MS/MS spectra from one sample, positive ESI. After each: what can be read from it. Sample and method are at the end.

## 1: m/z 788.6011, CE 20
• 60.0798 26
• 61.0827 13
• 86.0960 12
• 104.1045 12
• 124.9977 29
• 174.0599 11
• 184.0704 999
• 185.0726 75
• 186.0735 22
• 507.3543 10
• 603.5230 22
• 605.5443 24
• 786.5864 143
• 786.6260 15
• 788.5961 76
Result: Tentative composition C44H85NO8P+. What was isolated is the M+2 isotope of that ion. Confidence 0.83. The spectrum may be mixed. RT = 882 s

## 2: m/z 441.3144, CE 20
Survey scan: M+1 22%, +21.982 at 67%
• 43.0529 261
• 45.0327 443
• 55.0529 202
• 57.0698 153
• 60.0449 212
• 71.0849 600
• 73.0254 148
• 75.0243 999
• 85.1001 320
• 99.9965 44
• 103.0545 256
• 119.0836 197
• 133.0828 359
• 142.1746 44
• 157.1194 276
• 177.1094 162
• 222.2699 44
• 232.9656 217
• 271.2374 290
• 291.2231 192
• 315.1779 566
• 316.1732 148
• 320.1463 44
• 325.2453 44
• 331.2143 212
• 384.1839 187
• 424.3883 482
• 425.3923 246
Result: Small ions: 85.1001 C6H13+, 71.0849 C5H11+, 60.0449 C2H6NO+, 57.0698 C4H9+, 55.0529 C4H7+, 45.0327 C2H5O+, 43.0529 C3H7+. Formula: undetermined. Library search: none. RT = 882 s

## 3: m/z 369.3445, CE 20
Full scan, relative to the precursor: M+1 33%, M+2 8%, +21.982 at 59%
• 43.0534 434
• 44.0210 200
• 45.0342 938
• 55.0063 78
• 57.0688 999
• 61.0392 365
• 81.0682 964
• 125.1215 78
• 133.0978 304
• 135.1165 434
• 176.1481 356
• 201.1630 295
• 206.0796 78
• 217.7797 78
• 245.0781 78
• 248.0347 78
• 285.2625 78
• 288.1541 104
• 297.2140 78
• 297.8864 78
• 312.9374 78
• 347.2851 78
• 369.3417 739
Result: Formula candidates: C22H45N2O2+ (score 0.72, explains 63%). If right, neutral C22H44N2O2, [M+H]+. If C22H45N2O2+: main product ions: 201.1630 C15H21+, 135.1165 C10H15+, 133.0978 C5H13N2O2+, 81.0682 C6H9+, 57.0688 C4H9+, 45.0342 C2H5O+, 43.0534 C3H7+. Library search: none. RT = 882 s

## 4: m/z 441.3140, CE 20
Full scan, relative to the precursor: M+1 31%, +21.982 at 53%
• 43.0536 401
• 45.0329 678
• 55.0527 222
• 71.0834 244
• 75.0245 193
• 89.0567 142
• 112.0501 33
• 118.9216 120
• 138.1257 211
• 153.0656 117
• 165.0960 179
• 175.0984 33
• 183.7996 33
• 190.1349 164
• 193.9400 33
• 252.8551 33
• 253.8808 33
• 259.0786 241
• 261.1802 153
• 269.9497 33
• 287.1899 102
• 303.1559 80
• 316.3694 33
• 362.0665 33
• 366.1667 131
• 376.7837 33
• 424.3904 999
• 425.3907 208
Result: Small ions: 71.0834 C5H11+, 55.0527 C4H7+, 45.0329 C2H5O+, 43.0536 C3H7+. Formula: undetermined. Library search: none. RT = 883 s

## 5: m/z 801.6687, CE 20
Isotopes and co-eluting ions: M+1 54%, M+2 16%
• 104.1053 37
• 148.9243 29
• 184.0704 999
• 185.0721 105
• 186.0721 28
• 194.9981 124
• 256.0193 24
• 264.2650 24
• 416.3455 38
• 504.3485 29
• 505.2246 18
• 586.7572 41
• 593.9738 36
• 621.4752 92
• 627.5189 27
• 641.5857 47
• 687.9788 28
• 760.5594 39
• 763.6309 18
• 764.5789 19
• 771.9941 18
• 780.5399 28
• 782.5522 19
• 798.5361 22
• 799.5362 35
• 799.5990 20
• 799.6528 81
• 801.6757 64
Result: Likely the lipid SM 41:2;O2 (C46H91N2O6P, [M+H]+). What was isolated is the M+2 isotope of that ion. Confidence 0.85. RT = 883 s

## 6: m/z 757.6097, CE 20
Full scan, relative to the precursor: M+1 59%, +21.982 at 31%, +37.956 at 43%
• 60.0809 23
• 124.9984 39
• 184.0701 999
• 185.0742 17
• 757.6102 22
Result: Ion formula C43H86N2O6P+; adduct and structure open. RT = 883 s

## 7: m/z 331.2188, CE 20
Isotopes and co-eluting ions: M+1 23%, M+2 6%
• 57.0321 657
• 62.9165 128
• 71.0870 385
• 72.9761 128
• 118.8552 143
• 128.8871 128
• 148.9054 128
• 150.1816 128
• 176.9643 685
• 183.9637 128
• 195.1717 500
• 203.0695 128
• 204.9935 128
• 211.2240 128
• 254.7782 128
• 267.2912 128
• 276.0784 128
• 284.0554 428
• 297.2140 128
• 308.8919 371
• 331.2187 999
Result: Small ions: 71.0870 C5H11+, 57.0321 C3H5O+. Formula: undetermined. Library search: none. RT = 884 s

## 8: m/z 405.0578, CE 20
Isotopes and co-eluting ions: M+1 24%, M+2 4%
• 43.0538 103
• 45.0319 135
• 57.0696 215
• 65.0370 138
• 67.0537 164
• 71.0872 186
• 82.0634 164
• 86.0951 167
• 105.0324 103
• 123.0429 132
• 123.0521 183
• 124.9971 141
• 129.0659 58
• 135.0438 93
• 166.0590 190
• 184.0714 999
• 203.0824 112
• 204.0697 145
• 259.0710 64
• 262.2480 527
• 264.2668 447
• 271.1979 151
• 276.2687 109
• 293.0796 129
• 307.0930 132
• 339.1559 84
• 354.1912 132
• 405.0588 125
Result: Small ions: 86.0951 C5H12N+, 57.0696 C4H9+, 45.0319 C2H5O+, 43.0538 C3H7+. Formula: undetermined. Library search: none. RT = 884 s

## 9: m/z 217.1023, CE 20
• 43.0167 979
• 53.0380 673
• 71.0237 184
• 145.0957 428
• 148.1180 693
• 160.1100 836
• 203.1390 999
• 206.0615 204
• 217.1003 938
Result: Small ions: 71.0237 C2H3N2O+. Formula: undetermined. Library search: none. RT = 884 s

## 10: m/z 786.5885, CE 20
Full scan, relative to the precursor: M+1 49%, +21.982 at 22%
• 124.9972 49
• 146.9784 16
• 166.0609 11
• 184.0703 999 (C5H15NO4P+)
• 185.0745 36
• 784.5723 47
• 786.5875 192 (C44H85NO8P+ precursor)
Result: Tentative composition C44H85NO8P+. Class: Glycerophospholipids. A better scan would help confirm this. Confidence 0.89. RT = 884 s

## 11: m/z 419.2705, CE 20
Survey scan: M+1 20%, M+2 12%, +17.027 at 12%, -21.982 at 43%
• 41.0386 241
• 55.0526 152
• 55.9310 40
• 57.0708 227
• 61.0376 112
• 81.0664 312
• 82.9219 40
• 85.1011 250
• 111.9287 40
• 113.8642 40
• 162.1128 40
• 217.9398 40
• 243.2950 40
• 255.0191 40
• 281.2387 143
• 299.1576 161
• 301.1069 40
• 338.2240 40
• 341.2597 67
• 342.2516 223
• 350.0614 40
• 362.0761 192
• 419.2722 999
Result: Small ions: 85.1011 C6H13+, 57.0708 C4H9+, 55.0526 C4H7+, 41.0386 C3H5+. Formula: undetermined. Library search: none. RT = 884 s

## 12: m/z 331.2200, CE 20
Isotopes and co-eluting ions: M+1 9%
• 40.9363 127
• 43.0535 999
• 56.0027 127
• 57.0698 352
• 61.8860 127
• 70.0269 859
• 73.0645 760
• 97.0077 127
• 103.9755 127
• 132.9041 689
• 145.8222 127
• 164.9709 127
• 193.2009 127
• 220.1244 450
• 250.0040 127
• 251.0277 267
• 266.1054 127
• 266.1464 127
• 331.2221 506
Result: Small ions: 70.0269 C3H4NO+, 57.0698 C4H9+, 43.0535 C3H7+. Formula: undetermined. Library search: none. RT = 884 s

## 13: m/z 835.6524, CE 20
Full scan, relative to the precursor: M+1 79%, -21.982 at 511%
• 69.0690 235 (C5H9+)
• 124.9988 155
• 146.9733 269
• 184.0712 999
• 318.1026 121
• 467.0396 108
• 504.3311 98
• 578.5211 111
• 603.5084 108
• 605.5449 131
• 607.3522 121
• 611.5809 114
• 624.5469 118
• 631.6241 101
• 650.5139 188
• 650.5773 128
• 650.5937 131
• 651.5234 128
• 651.5676 138
• 652.5939 626
• 652.9099 104
• 653.5435 262
• 654.5922 135
• 774.5398 124
• 795.6247 155
• 831.6154 128
• 833.6392 175
• 835.6525 730 (C47H93N2NaO6P+ precursor)
Result: Tentative composition C47H93N2NaO6P+. Another ion of the same compound would help confirm this. Confidence 0.78. RT = 884 s

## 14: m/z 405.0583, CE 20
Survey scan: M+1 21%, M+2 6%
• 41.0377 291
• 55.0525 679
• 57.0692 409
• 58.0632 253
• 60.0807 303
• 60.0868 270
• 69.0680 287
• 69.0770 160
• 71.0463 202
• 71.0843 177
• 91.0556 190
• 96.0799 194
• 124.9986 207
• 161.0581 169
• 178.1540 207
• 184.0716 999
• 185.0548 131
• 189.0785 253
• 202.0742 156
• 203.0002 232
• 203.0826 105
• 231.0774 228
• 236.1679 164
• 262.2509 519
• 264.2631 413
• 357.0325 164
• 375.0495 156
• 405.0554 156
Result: Losses from the precursor: CH2O to 375.0495. Small ions: 71.0843 C5H11+, 69.0680 C5H9+, 60.0807 C3H10N+, 58.0632 C3H8N+, 57.0692 C4H9+, 55.0525 C4H7+, 41.0377 C3H5+. Formula: undetermined. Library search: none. RT = 885 s

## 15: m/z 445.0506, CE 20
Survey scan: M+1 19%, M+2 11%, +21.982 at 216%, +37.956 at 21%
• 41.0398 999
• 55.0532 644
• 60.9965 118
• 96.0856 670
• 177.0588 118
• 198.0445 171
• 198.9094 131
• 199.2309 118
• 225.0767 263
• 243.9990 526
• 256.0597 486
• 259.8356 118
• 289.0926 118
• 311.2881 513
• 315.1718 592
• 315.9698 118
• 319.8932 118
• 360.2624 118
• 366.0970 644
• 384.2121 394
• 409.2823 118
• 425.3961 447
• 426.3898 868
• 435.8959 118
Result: Small ions: 55.0532 C4H7+, 41.0398 C3H5+. Formula: undetermined. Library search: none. RT = 885 s

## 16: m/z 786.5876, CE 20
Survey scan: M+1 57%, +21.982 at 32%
• 86.0968 16
• 124.9981 20
• 184.0704 999 (C5H15NO4P+)
• 185.0738 60
• 194.9977 14
• 605.5399 13
• 784.5692 48
• 786.5877 155 (C44H85NO8P+ precursor)
Result: Tentative composition C44H85NO8P+. A better scan would help confirm this. Confidence 0.68. RT = 885 s

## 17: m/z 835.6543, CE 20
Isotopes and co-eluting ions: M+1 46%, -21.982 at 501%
• 111.1150 113 (C8H15+)
• 124.9970 124
• 130.0282 153
• 146.9797 182
• 157.0989 142
• 184.0705 549
• 273.2519 134
• 367.2790 98
• 394.2455 153
• 579.5230 120
• 599.4882 189
• 628.6136 98
• 630.6093 200
• 637.6269 109
• 650.5706 298
• 651.5173 174
• 651.5303 189
• 652.5923 421
• 653.5897 378
• 654.6013 149
• 656.5496 116
• 774.5048 113
• 776.5943 211 (C44H84NNaO6P+ loss of C3H9N)
• 778.5215 109
• 778.6122 160 (C44H86NNaO6P+ loss of C3H7N)
• 833.5684 294
• 834.0892 102
• 835.6547 999 (C47H93N2NaO6P+ precursor)
Result: Tentative composition C47H93N2NaO6P+. Class: Sphingolipids. Another ion of the same compound would help confirm this. Confidence 0.85. RT = 885 s

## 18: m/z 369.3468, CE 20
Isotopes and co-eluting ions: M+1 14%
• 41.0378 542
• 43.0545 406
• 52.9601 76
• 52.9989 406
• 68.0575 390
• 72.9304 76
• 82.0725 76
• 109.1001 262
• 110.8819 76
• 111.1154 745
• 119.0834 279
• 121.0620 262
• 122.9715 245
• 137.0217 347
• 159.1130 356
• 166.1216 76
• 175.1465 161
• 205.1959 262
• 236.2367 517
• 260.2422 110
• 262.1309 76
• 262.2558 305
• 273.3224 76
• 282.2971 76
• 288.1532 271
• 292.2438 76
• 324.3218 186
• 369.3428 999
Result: Small ions: 111.1154 C8H15+, 43.0545 C3H7+, 41.0378 C3H5+. Formula candidates: C22H45N2O2+ (score 0.28, explains 56%). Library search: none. RT = 885 s

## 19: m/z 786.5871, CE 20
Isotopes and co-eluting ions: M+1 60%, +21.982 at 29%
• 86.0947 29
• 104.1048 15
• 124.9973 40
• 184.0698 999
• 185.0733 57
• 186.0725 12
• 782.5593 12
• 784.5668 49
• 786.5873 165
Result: Tentative composition C44H85NO8P+. A better scan would help confirm this. RT = 885 s

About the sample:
Species: Homo sapiens
Acquired on: Bruker TIMS tof MS
Preparation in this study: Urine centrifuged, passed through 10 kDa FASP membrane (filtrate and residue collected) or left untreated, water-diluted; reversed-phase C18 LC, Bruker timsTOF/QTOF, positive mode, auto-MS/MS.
Material: urine
Extract: untreated raw urine
Run details: chromatography: Reversed phase; Bruker Intensity Solo 1.8 C18-2 (2.1 × 100 mm 1.8 μm 90 Å); factor: Metabolite peak Area; sample source: Urine
Study: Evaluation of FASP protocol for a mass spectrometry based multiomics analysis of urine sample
